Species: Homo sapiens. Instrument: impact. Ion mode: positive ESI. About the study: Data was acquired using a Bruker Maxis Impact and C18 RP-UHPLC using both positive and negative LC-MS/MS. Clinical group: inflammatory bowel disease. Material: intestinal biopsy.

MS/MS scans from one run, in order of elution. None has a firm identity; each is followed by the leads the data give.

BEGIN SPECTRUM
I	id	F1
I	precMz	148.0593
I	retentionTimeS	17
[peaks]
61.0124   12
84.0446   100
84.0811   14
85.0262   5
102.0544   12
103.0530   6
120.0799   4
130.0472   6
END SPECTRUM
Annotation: [M+H]+ of C5H9NO4; best candidate, uncertain: glutamic acid, NC(CCC(=O)O)C(=O)O. This scan alone may not settle the call. Estimated probability 0.63.
Ranked candidates for C5H9NO4 [M+H]+: glutamic acid, NC(CCC(=O)O)C(=O)O 0.63 | 4-amino-4-(dioxiran-3-yl)butanoic acid, NC(CCC(=O)O)C1OO1 0.03 | other 0.34
Peaks: 102.0544 C4H8NO2+ (loss of CH2O2) | 84.0446 C4H6NO+ (loss of CH2O2 + H2O)

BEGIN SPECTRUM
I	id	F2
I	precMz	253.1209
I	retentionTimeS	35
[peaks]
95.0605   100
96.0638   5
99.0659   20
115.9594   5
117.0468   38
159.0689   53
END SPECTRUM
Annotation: [M+H]+ of C10H16N6S; best candidate, uncertain: CN=C(NC#N)NCCSCC1N=CN=C1C. Estimated probability 0.56.
Ranked candidates for C10H16N6S [M+H]+: CN=C(NC#N)NCCSCC1N=CN=C1C 0.56 | CN=C(NC#N)NCCSCCc1cnc[nH]1 0.05 | other 0.39
Peaks: 159.0689 C5H11N4S+ (loss of C5H6N2) | 117.0468 C4H9N2S+ | 95.0605 C5H7N2+

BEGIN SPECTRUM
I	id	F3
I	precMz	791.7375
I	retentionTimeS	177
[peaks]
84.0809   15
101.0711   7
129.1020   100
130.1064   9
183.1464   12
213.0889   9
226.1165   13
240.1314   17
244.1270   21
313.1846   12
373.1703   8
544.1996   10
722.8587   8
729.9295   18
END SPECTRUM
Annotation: Small ions: 129.1020 C6H13N2O+, 84.0809 C5H10N+. Possible markers: 84.0809 (lysine or pipecolate immonium). No confident formula. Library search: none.
